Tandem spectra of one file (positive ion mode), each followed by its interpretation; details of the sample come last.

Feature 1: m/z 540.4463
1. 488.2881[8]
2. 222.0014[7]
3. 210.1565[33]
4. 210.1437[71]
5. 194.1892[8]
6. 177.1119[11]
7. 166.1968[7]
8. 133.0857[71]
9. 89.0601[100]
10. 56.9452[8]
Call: Ion formula probably C28H62NO8+. The call may need more than this one scan. Retention 1 s. Energy setting: 30.
Possible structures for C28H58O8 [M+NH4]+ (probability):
- Poly THF n7, OCCCCOCCCCOCCCCOCCCCOCCCCOCCCCOCCCCO (16%)
- other (84%)

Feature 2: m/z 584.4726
1. 438.9385[7]
2. 312.3210[7]
3. 305.2876[9]
4. 269.1122[8]
5. 248.9463[7]
6. 177.1115[9] (C8H17O4+)
7. 133.0857[65] (C6H13O3+)
8. 93.0322[7]
9. 89.0600[100] (C4H9O2+)
10. 61.9229[7]
Call: Ion formula probably C30H66NO9+. A better scan would help confirm this. Retention 2 s. Energy setting: 30.
Possible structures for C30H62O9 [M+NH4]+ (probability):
- CCCCCCCCCCCCCCOCCOCCOCCOCCOCCOCCOCCOCCO (24%)
- CCCCCCCCOCCOCCOCCOCCOCCOCCOCCOCCOCCCCCC (5%)
- CCCCCCCOCCOCCOCCOCCOCCOCCOCCOCCOCCCCCCC (4%)
- other (67%)

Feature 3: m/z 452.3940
1. 239.1492[13] (C10H23O6+)
2. 223.8657[8]
3. 177.1121[11]
4. 146.1354[8]
5. 133.0859[64]
6. 107.8814[10]
7. 89.0600[100]
8. 60.0451[8]
Call: Tentatively CCCCCCCCCCCCCCOCCOCCOCCOCCOCCO or a related isomer (C24H50O6, [M+NH4]+). Class: Organooxygen compounds. Retention 2 s. Energy setting: 30.
Possible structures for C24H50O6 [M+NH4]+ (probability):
- CCCCCCCCCCCCCCOCCOCCOCCOCCOCCO (42%)
- other (58%)

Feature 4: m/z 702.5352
1. 331.2446[5]
2. 210.2592[39]
3. 210.2465[39]
4. 210.2384[19]
5. 144.0826[5]
6. 133.0859[43] (C6H13O3+)
7. 110.1157[6]
8. 89.0601[100] (C4H9O2+)
9. 87.0444[9] (C4H7O2+)
10. 64.9776[5]
Call: Ion C35H76NO12+, likely [M+NH4]+ of C35H72O12; structure open. Retention 2 s. Energy setting: 30.
Possible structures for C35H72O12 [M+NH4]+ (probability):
- CCCCCCCCCCCCCOCCOCCOCCOCCOCCOCCOCCOCCOCCOCCOCCO (17%)
- other (83%)

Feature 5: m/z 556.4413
1. 464.2992[9]
2. 438.2569[8]
3. 327.3469[8]
4. 213.7840[38]
5. 213.7721[11]
6. 186.0985[9]
7. 177.1116[9] (C8H17O4+)
8. 133.0857[51] (C6H13O3+)
9. 89.0601[100] (C4H9O2+)
10. 76.0167[8]
Call: Ion C28H62NO9+, likely [M+NH4]+ of C28H58O9; structure open. The call may need more than this one scan. Retention 2 s. Energy setting: 30.
Possible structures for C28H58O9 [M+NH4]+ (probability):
- Octaethylene glycol monododecyl ether, CCCCCCCCCCCCOCCOCCOCCOCCOCCOCCOCCOCCO (52%)
- other (48%)

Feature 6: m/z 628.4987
1. 455.8504[7]
2. 449.6824[7]
3. 441.7214[7]
4. 264.1415[6]
5. 198.0870[7]
6. 133.0857[58] (C6H13O3+)
7. 89.0601[100] (C4H9O2+)
8. 70.0206[6]
Call: Ion C32H70NO10+, likely [M+NH4]+ of C32H66O10; structure open. Retention 2 s. Energy setting: 30.
Possible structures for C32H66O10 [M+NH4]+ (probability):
- CCCCCCCCCCCCCCOCCOCCOCCOCCOCCOCCOCCOCCOCCO (43%)
- CCCCCCCCOCCOCCOCCOCCOCCOCCOCCOCCOCCOCCCCCC (7%)
- CCCCCCCOCCOCCOCCOCCOCCOCCOCCOCCOCCOCCCCCCC (5%)
- other (45%)

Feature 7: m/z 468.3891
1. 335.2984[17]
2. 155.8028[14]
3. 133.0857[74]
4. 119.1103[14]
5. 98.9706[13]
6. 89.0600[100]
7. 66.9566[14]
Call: Ion formula probably C24H54NO7+. Retention 2 s. Energy setting: 30.
Possible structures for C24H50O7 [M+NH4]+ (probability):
- Hexaethylene glycol monododecyl ether, CCCCCCCCCCCCOCCOCCOCCOCCOCCOCCO (22%)
- other (78%)

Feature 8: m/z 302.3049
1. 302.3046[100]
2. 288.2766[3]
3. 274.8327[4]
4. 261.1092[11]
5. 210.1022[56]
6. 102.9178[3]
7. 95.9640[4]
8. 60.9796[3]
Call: Ion formula probably C18H40NO2+. Retention 2 s. Energy setting: 30.

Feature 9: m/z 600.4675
1. 213.9514[15]
2. 213.9377[36]
3. 194.0063[8]
4. 177.1119[16] (C8H17O4+)
5. 161.8958[8]
6. 142.9679[7]
7. 133.0858[74] (C6H13O3+)
8. 109.8520[9]
9. 91.9480[8]
10. 89.0600[100] (C4H9O2+)
Call: Likely Polidocanol, CCCCCCCCCCCCOCCOCCOCCOCCOCCOCCOCCOCCOCCO or a close isomer (C30H62O10, [M+NH4]+). Class: Organooxygen compounds. A better scan would help confirm this. Retention 2 s. Energy setting: 30.
Possible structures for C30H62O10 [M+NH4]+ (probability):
- Polidocanol, CCCCCCCCCCCCOCCOCCOCCOCCOCCOCCOCCOCCOCCO (82%)
- other (18%)

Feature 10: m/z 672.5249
1. 390.0072[9]
2. 288.8184[9]
3. 266.8990[9]
4. 196.1404[9]
5. 138.1739[8]
6. 133.0858[75] (C6H13O3+)
7. 131.0708[10] (C6H11O3+)
8. 128.9439[8]
9. 89.0601[100] (C4H9O2+)
10. 73.9570[9]
Call: Ion formula probably C34H74NO11+. Retention 3 s. Energy setting: 30.
Possible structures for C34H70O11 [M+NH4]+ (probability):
- CCCCCCCCCCCCCCOCCOCCOCCOCCOCCOCCOCCOCCOCCOCCO (23%)
- CCCCCCCCOCCOCCOCCOCCOCCOCCOCCOCCOCCOCCOCCCCCC (5%)
- CCCCCCCOCCOCCOCCOCCOCCOCCOCCOCCOCCOCCOCCCCCCC (4%)
- other (68%)

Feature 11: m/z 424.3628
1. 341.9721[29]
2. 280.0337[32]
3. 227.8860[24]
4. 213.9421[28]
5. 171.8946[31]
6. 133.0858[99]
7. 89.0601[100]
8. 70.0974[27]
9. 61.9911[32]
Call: Tentatively Laureth-5, CCCCCCCCCCCCOCCOCCOCCOCCOCCO or a related isomer (C22H46O6, [M+NH4]+). Some main peaks are unassigned, so the spectrum may be mixed. Retention 3 s. Energy setting: 30.

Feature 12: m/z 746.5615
1. 671.3687[9]
2. 543.6486[8]
3. 501.5851[8]
4. 402.8255[8]
5. 211.1880[67]
6. 211.1759[12]
7. 177.1120[14] (C8H17O4+)
8. 133.0857[63] (C6H13O3+)
9. 89.0601[100] (C4H9O2+)
10. 87.0445[9] (C4H7O2+)
Call: Ion formula probably C37H80NO13+. A better scan would help confirm this. Retention 3 s. Energy setting: 30.
Possible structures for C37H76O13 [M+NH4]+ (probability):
- CCCCCCCCCCCCCOCCOCCOCCOCCOCCOCCOCCOCCOCCOCCOCCOCCO (18%)
- other (82%)

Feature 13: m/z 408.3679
1. 325.0516[18]
2. 300.8991[20]
3. 291.9030[20]
4. 283.9822[23]
5. 195.1226[62] (C8H19O5+)
6. 161.8815[20]
7. 133.0858[30]
8. 113.8447[19]
9. 89.0600[100]
10. 80.9123[18]
Call: Ion formula probably C22H50NO5+. The call may need more than this one scan. Retention 3 s. Energy setting: 30.
Possible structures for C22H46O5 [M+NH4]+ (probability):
- 2-[2-[2-(2-tetradecoxyethoxy)ethoxy]ethoxy]ethanol, CCCCCCCCCCCCCCOCCOCCOCCOCCO (19%)
- other (81%)

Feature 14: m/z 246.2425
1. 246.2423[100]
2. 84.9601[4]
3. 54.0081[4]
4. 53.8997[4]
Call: Ion formula probably C14H32NO2+. A better scan would help confirm this. Retention 3 s. Energy setting: 30.

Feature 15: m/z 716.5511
1. 258.2617[11]
2. 205.0453[10]
3. 177.1120[10] (C8H17O4+)
4. 145.9999[9]
5. 133.0858[67] (C6H13O3+)
6. 124.0875[10]
7. 89.0601[100] (C4H9O2+)
8. 87.0443[14] (C4H7O2+)
9. 53.9886[9]
10. 51.0367[9]
Call: Ion C36H78NO12+, likely [M+NH4]+ of C36H74O12; structure open. Class: Organooxygen compounds. Retention 4 s. Energy setting: 30.
Possible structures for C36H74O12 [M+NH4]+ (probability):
- CCCCCCCCCCCCCCOCCOCCOCCOCCOCCOCCOCCOCCOCCOCCOCCO (27%)
- other (73%)

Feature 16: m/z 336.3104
1. 151.8612[35]
2. 151.0962[62] (C6H15O4+)
3. 105.0131[31]
4. 89.0600[100]
Call: Ion formula probably C18H42NO4+. Retention 4 s. Energy setting: 30.
Possible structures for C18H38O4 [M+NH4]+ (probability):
- Triethylene Glycol Monododecyl Ether, CCCCCCCCCCCCOCCOCCOCCO (28%)
- other (72%)

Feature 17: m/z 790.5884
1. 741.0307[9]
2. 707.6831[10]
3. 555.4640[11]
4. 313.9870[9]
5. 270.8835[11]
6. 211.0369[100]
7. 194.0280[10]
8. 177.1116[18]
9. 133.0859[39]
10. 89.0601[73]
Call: Ion formula probably C39H84NO14+. The call may need more than this one scan. Retention 4 s. Energy setting: 30.

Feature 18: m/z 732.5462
1. 630.1335[11]
2. 321.0171[11]
3. 301.1975[11]
4. 241.2988[11]
5. 232.8516[12]
6. 213.9200[40]
7. 213.9075[20]
8. 185.8947[12]
9. 133.0858[49] (C6H13O3+)
10. 89.0600[100] (C4H9O2+)
Call: Ion C36H78NO13+, likely [M+NH4]+ of C36H74O13; structure open. Retention 5 s. Energy setting: 30.
Possible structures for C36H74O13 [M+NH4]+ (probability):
- CCCCCCCCCCCCOCCOCCOCCOCCOCCOCCOCCOCCOCCOCCOCCOCCO (38%)
- CCCCCCCOCCOCCOCCOCCOCCOCCOCCOCCOCCOCCOCCOCCOCCCCC (3%)
- other (59%)

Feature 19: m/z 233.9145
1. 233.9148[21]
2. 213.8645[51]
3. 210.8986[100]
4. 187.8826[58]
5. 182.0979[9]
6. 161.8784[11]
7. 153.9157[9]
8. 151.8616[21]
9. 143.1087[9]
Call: Likely inorganic or metal-containing ion. Retention 5 s. Energy setting: 30.

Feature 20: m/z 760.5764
1. 695.6735[14]
2. 363.7000[10]
3. 133.0858[62] (C6H13O3+)
4. 109.8556[13]
5. 89.0601[100] (C4H9O2+)
6. 57.9855[12]
Call: Ion formula probably C38H82NO13+. Retention 5 s. Energy setting: 30.
Possible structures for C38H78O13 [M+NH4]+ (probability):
- CCCCCCCCCCCCCCOCCOCCOCCOCCOCCOCCOCCOCCOCCOCCOCCOCCO (16%)
- CCCCCCCOCCOCCOCCOCCOCCOCCOCCOCCOCCOCCOCCOCCOCCCCCCC (5%)
- CCCCCCCCOCCOCCOCCOCCOCCOCCOCCOCCOCCOCCOCCOCCOCCCCCC (5%)
- other (74%)

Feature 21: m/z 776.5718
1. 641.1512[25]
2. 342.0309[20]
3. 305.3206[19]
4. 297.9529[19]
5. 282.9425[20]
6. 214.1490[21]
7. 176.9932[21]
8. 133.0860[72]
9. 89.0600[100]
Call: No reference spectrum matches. Formula: undetermined. By mass alone: 133.0860 C6H13O3+, 89.0600 C4H9O2+. Retention 6 s. Energy setting: 30.

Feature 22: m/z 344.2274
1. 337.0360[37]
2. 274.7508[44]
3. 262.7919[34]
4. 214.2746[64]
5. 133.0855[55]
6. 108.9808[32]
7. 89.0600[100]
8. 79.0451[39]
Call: Tentatively heptaethylene glycol, OCCOCCOCCOCCOCCOCCOCCO (C14H30O8, [M+NH4]+). Some main peaks are unassigned, so the spectrum may be mixed. Retention 6 s. Energy setting: 30.

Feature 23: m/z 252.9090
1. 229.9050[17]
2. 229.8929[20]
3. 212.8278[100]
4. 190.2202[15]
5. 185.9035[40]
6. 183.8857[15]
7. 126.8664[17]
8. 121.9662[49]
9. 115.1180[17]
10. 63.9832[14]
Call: Likely inorganic or metal-containing ion. Retention 6 s. Energy setting: 30.

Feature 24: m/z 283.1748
1. 281.0981[23]
2. 133.0857[37] (C6H13O3+)
3. 131.8624[18]
4. 116.1239[19]
5. 97.9455[19]
6. 97.0650[18] (C6H9O+)
7. 89.0601[100] (C4H9O2+)
8. 74.0732[19]
9. 59.9523[17]
Call: Tentatively Hexaethylene glycol, OCCOCCOCCOCCOCCOCCO (C12H26O7, [M+H]+). Class: Organooxygen compounds. The spectrum may be mixed. Retention 6 s. Energy setting: 30.
Possible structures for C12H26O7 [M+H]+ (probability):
- Hexaethylene glycol, OCCOCCOCCOCCOCCOCCO (64%)
- other (36%)

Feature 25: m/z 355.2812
1. 355.2808[100] (precursor)
2. 69.9881[16]
3. 55.0177[17] (C3H3O+)
Call: Ion C19H40NaO4+, likely [M+Na]+ of C19H40O4; structure open. Class: Organooxygen compounds. This ion alone may not settle the call. Retention 7 s. Energy setting: 30.

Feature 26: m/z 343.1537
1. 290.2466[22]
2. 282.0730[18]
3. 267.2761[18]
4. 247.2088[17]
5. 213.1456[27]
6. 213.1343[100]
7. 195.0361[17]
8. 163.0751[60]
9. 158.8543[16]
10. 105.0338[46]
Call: Ion formula probably C20H23O5+. A better scan would help confirm this. Some main peaks are unassigned, so the spectrum may be mixed. Retention 7 s. Energy setting: 30.

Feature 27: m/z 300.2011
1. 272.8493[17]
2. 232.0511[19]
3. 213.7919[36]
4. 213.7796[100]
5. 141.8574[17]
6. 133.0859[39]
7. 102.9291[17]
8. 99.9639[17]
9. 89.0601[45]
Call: Ion formula probably C12H30NO7+. A better scan would help confirm this. Some main peaks are unassigned, so the spectrum may be mixed. Retention 7 s. Energy setting: 30.

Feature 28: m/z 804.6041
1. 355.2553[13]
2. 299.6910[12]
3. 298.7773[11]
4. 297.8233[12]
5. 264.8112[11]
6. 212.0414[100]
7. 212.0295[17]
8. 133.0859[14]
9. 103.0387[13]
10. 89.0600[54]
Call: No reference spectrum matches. Formula: undetermined. By mass alone: 133.0859 C6H13O3+, 103.0387 C4H7O3+, 89.0600 C4H9O2+. Retention 8 s. Energy setting: 30.

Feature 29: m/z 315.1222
1. 295.8930[14]
2. 234.2180[15]
3. 213.7578[50]
4. 149.0596[100] (C9H9O2+)
5. 69.8898[12]
Call: Ion formula probably C18H19O5+. The spectrum may be mixed. Retention 8 s. Energy setting: 30.

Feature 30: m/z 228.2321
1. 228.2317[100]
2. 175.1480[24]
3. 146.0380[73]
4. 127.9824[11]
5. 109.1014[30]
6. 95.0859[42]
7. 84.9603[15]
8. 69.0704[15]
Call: Ion formula probably C14H30NO+. The spectrum may be mixed. Retention 9 s. Energy setting: 30.

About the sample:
MS platform: Thermo Q Exactive HF-X Orbitrap
Preparation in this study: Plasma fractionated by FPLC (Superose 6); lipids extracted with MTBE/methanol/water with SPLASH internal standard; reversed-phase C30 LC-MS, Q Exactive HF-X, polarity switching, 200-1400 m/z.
Sample: run type: pooled QC; method: reversed phase C30, polarity switching; sample source: Plasma VLDL Fraction; chromatography: Reversed phase; Thermo Accucore C30 (150 x 2.1 mm, 2.6 µm); material: Blood (plasma)
Dataset: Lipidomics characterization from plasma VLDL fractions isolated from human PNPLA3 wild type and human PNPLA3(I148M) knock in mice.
